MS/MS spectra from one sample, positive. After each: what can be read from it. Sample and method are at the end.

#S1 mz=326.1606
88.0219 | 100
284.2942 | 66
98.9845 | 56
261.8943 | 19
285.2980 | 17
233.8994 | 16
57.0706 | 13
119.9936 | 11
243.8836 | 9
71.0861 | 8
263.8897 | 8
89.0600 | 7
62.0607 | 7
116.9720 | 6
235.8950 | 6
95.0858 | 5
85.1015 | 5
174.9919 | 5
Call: [M+H]+ of C17H27NOS2; a weak lead is CN(C)C(=S)Sc1cc(C(C)(C)C)c(O)c(C(C)(C)C)c1 or something close to it. Some main peaks are unassigned, so the spectrum may be mixed. RT 51.6 min.

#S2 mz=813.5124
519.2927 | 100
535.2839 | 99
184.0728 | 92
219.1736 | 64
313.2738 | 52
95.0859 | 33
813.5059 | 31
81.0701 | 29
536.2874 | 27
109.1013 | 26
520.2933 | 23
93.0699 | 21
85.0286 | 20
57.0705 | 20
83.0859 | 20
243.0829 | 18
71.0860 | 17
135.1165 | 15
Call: By mass alone: 135.1165 C10H15+, 109.1013 C8H13+, 95.0859 C7H11+, 93.0699 C7H9+, 85.0286 C4H5O2+, 83.0859 C6H11+, 81.0701 C6H9+, 71.0860 C5H11+. No formula scored well. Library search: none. RT 51.6 min.

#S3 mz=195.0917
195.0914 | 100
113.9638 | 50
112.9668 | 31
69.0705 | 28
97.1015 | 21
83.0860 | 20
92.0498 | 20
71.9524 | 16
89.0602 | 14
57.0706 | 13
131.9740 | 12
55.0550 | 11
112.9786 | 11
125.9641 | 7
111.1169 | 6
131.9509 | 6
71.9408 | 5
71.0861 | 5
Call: Ion formula probably C13H11N2+. RT 51.6 min.

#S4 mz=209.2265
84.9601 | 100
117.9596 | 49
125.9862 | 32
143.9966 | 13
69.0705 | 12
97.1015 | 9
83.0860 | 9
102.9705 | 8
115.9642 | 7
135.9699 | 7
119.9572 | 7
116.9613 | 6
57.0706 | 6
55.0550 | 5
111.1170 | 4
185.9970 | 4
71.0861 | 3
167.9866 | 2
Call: Ion formula probably C15H29+. Some main peaks are unassigned, so the spectrum may be mixed. RT 51.6 min.

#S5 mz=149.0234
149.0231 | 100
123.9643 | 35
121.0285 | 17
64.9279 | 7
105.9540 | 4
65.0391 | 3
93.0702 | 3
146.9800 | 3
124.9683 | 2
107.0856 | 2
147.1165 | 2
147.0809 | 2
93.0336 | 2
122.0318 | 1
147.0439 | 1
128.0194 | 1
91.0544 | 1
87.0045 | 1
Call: Ion formula probably C8H5O3+. RT 51.6 min.

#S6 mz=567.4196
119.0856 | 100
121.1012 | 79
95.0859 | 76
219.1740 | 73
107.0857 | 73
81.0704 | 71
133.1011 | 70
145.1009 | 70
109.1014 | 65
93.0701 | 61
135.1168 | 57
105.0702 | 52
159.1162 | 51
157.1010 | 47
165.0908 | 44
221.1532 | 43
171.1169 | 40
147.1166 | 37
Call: Likely formula C40H54O2 ([M+H]+, ion C40H55O2+). Likely class: Prenol lipids. RT 51.6 min.
Assigned peaks: 81.0704 C6H9+ | 93.0701 C7H9+ | 95.0859 C7H11+ | 105.0702 C8H9+ | 107.0857 C8H11+ | 109.1014 C8H13+ | 119.0856 C9H11+ | 121.1012 C9H13+ | 133.1011 C10H13+ | 135.1168 C10H15+ | 145.1009 C11H13+ | 147.1166 C11H15+ | 157.1010 C12H13+ | 159.1162 C12H15+ | 165.0908 C10H13O2+ | 171.1169 C13H15+ | 219.1740 C15H23O+ | 221.1532 C14H21O2+

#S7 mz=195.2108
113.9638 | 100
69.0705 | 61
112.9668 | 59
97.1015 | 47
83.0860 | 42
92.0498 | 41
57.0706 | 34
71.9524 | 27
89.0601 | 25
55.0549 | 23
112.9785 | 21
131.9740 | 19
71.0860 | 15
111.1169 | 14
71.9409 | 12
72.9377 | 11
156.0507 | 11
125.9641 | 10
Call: The ion is C14H27+. RT 51.6 min.

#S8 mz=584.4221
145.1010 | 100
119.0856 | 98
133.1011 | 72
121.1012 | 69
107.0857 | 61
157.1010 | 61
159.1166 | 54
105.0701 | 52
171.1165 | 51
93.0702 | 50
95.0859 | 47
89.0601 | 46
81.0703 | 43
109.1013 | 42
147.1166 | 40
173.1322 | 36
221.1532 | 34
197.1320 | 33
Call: By mass alone: 173.1322 C13H17+, 171.1165 C13H15+, 159.1166 C12H15+, 157.1010 C12H13+, 147.1166 C11H15+, 145.1010 C11H13+, 133.1011 C10H13+, 121.1012 C9H13+, 119.0856 C9H11+, 109.1013 C8H13+, 107.0857 C8H11+, 105.0701 C8H9+, 95.0859 C7H11+, 93.0702 C7H9+, 89.0601 C4H9O2+, 81.0703 C6H9+. No formula scored well. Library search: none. RT 51.7 min.

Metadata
Species: Nelumbo nucifera
Instrument: Q Exactive
Study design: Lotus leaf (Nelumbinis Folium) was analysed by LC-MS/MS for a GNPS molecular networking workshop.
Sample: method: Q Exactive; material: leaf
Data set: Workshop molecular network
Accession: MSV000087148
